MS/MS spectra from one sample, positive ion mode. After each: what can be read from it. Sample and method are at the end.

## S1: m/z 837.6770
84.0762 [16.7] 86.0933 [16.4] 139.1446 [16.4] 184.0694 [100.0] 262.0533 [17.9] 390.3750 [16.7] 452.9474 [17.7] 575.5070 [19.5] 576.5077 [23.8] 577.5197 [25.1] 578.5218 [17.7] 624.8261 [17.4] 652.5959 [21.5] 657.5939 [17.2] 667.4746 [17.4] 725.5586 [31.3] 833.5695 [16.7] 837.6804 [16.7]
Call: Best ion formula, uncertain: C47H95N2NaO6P+. Another ion of the same compound would help confirm this. Retention 483 s.

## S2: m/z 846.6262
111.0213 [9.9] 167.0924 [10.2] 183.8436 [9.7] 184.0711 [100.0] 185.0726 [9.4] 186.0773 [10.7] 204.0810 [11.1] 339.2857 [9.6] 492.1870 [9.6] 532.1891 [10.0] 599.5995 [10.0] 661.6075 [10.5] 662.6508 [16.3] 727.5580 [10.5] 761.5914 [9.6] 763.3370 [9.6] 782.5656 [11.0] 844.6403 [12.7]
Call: Best ion formula, uncertain: C46H89NO10P+. This scan alone may not settle the call. Estimated probability 0.77. Retention 511 s.

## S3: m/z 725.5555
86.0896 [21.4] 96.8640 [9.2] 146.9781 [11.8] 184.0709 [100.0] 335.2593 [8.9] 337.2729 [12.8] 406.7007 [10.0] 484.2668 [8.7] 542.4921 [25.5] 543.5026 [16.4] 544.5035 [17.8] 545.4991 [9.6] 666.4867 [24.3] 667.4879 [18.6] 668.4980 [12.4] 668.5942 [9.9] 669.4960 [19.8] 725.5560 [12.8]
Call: Best ion formula, uncertain: C41H78N2O6P+. This scan alone may not settle the call. Retention 522 s.

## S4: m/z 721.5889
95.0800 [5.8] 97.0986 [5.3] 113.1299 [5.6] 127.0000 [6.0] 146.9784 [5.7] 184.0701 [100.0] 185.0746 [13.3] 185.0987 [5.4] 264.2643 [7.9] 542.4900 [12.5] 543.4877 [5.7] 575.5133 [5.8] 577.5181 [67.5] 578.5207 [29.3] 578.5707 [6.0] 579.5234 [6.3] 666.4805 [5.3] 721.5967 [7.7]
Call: Best ion formula, uncertain: C40H83NO7P+. The selected precursor is its M+1 isotope peak. Retention 495 s.

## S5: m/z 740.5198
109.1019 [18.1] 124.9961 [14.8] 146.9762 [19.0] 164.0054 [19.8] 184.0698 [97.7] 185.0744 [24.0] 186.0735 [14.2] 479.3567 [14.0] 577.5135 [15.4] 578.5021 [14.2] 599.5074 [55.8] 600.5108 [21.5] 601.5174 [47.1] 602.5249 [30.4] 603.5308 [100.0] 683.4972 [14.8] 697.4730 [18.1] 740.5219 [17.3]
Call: Fragment formulas: 603.5308 C39H71O4+, 601.5174 C39H69O4+, 109.1019 C8H13+. Best ion formula, uncertain: C41H75NO8P+. Retention 518 s.

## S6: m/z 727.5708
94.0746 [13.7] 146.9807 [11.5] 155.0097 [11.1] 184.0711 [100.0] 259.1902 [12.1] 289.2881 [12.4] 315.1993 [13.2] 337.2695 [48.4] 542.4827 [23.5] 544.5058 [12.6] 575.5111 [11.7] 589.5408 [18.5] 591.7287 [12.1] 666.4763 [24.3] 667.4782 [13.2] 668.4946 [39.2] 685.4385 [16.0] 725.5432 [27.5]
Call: Mass differences fit C3H9N to 668.4946. Tentatively the lipid SM 36:3;O2 (C41H79N2O6P, [M+H]+). This scan alone may not settle the call. Estimated probability 0.58. Retention 536 s.

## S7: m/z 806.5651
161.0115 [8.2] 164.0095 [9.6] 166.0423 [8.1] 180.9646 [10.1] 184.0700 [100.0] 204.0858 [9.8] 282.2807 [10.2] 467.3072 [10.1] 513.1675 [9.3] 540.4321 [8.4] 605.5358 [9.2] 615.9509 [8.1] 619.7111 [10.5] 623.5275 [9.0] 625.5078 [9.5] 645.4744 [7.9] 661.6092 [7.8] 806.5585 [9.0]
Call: Fragment formulas: 661.6092 C43H81O4+, 204.0858 C8H14NO5+, 164.0095 C4H7NO4P+. Best ion formula, uncertain: C46H81NO8P+. Retention 433 s.

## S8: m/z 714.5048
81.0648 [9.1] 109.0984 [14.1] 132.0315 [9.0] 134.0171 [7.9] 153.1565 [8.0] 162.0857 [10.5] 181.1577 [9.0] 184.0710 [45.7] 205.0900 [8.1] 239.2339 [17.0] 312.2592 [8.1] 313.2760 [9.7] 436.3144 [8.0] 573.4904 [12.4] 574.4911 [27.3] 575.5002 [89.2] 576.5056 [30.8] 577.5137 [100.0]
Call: Best ion formula, uncertain: C39H73NO8P+. Likely class: Glycerophospholipids. Estimated probability 0.85. Retention 498 s.

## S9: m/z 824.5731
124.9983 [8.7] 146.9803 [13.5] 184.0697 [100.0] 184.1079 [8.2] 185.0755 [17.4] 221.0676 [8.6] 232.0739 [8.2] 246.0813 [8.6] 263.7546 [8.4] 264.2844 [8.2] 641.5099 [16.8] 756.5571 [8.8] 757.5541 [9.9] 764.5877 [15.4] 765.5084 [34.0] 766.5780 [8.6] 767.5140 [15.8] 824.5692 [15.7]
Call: Best ion formula, uncertain: C46H83NO9P+. This scan alone may not settle the call. Retention 539 s.

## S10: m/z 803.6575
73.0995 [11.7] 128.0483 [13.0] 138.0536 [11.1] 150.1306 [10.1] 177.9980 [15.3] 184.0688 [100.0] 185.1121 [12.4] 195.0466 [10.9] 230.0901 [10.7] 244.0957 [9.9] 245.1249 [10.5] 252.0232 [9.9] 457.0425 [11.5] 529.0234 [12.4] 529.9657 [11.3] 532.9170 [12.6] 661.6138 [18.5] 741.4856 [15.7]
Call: Best ion formula, uncertain: C45H92N2O7P+. This scan alone may not settle the call. Retention 448 s.

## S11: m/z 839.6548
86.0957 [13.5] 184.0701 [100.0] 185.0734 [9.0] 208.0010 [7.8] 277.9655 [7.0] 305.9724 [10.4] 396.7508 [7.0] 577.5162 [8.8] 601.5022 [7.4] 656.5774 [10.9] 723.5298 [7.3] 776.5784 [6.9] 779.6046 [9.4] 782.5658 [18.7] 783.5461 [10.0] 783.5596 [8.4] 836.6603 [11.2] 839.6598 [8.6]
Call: Best ion formula, uncertain: C48H92N2O7P+. This scan alone may not settle the call. Retention 543 s.

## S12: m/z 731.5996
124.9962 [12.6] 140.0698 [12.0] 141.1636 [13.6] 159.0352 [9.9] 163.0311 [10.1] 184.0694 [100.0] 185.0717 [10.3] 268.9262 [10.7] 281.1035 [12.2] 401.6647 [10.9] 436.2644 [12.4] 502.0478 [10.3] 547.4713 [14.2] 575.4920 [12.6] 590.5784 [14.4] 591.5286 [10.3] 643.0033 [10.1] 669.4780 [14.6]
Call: Mass differences fit C2H8NO4P to 590.5784. Best ion formula, uncertain: C41H84N2O6P+. This scan alone may not settle the call. Retention 417 s.

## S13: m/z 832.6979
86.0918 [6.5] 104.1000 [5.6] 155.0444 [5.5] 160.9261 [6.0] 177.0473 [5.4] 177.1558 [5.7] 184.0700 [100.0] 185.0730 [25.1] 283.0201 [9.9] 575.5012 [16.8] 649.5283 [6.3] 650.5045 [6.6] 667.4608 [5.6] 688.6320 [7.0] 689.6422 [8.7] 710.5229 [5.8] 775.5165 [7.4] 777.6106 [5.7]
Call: Best ion formula, uncertain: C47H96N2O7P+. The selected precursor is its M+1 isotope peak. Retention 474 s.

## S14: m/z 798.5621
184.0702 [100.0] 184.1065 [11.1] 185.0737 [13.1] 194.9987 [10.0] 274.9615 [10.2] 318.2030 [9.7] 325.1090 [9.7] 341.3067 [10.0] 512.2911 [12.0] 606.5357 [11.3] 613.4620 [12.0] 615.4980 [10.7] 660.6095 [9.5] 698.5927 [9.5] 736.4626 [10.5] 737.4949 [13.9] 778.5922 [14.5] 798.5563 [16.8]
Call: Best ion formula, uncertain: C44H81NO9P+. Retention 493 s.

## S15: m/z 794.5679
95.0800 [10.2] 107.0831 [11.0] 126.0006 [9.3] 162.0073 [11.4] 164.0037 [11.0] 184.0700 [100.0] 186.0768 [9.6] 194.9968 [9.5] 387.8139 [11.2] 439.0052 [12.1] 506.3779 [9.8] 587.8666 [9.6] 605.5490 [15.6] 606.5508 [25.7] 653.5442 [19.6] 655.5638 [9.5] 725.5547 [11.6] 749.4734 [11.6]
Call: Mass differences fit C2H8NO4P to 653.5442. Best ion formula, uncertain: C45H81NO8P+. Retention 484 s.

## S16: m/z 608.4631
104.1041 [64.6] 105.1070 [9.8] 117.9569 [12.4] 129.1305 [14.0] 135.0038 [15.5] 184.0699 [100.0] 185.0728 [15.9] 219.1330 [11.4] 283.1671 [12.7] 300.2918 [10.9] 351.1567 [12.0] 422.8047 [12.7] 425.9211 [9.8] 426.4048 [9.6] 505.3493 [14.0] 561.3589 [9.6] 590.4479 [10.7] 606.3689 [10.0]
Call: Mass differences fit H2O to 590.4479. The ion is C32H67NO7P+. Retention 475 s.

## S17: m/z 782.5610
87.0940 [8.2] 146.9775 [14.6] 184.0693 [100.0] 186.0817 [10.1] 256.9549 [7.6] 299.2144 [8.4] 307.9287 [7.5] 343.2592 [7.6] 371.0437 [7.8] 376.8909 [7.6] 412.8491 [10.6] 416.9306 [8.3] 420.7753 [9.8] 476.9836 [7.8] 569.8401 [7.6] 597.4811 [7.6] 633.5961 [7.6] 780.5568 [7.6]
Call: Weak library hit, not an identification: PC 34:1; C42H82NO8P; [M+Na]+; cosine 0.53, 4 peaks. Retention 423 s.

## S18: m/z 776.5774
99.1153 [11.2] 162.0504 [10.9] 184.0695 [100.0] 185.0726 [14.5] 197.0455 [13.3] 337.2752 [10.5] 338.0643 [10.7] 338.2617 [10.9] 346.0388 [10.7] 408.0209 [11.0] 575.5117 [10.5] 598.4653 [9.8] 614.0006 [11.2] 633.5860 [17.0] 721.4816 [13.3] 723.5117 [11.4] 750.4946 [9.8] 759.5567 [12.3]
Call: Best ion formula, uncertain: C42H83NO9P+. This scan alone may not settle the call. Retention 453 s.

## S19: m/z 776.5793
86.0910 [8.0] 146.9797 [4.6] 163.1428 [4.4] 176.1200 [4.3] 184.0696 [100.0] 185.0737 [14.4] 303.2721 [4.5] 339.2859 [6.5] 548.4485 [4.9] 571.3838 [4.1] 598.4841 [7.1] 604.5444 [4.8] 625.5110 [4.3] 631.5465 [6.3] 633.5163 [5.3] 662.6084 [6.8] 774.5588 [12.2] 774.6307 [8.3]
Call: Best ion formula, uncertain: C42H83NO9P+. Retention 478 s.

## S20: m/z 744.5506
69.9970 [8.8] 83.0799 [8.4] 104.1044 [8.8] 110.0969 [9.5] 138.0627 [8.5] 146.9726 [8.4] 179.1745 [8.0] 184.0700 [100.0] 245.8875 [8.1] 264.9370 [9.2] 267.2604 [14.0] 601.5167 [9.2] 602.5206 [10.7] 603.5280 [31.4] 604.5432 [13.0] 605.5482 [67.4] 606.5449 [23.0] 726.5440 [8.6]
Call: Mass differences fit C2H8NO4P to 603.5280. The ion is C41H79NO8P+. Likely class: Glycerophospholipids. Estimated probability 0.93. Retention 470 s.

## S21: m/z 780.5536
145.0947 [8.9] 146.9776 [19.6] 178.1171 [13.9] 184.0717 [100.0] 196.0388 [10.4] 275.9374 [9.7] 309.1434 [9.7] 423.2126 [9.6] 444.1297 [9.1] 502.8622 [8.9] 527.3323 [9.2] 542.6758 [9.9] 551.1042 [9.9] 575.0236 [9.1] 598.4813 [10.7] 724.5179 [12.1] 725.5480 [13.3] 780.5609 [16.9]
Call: Fragment formulas: 725.5480 C42H78O7P+, 309.1434 C13H26O6P+. Probably PC 36:5, C44H78NO8P, as [M+H]+. Estimated probability 0.74. Retention 433 s.

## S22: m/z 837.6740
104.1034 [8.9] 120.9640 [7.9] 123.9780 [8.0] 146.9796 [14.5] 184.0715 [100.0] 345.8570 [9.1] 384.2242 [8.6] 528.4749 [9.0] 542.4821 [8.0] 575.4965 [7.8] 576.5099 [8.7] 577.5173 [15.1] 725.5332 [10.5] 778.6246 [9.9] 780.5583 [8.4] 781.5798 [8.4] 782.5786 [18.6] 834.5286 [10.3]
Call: Best ion formula, uncertain: C49H92N2O6P+. The selected precursor is its M+2 isotope peak. Estimated probability 0.50. Retention 516 s.

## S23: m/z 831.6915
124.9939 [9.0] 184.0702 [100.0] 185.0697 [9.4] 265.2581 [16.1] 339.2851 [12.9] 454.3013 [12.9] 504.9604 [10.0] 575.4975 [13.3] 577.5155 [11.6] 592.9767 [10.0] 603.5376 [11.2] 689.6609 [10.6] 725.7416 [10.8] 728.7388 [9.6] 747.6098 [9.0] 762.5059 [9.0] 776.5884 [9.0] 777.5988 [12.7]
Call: Best ion formula, uncertain: C47H96N2O7P+. This scan alone may not settle the call. Retention 423 s.

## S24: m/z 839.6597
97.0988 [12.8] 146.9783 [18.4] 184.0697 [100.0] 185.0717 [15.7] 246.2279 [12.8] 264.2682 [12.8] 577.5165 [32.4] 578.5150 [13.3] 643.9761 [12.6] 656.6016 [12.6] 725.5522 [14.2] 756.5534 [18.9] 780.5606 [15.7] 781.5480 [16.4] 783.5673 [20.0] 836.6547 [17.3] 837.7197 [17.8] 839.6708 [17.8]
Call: Best ion formula, uncertain: C48H92N2O7P+. This scan alone may not settle the call. Retention 520 s.

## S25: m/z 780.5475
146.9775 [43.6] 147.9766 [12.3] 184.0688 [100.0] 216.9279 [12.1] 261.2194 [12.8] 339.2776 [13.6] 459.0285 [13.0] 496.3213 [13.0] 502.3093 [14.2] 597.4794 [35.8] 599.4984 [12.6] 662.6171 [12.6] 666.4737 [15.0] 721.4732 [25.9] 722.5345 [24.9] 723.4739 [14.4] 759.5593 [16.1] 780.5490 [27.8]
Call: Mass differences fit C3H9N to 721.4732. Best ion formula, uncertain: C44H79NO8P+. This scan alone may not settle the call. Much of the strong signal is not assigned to this ion. Retention 470 s.

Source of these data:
MS platform: maXis
Sample metadata: run type: blank
Data set: 3D WinCF Tubes
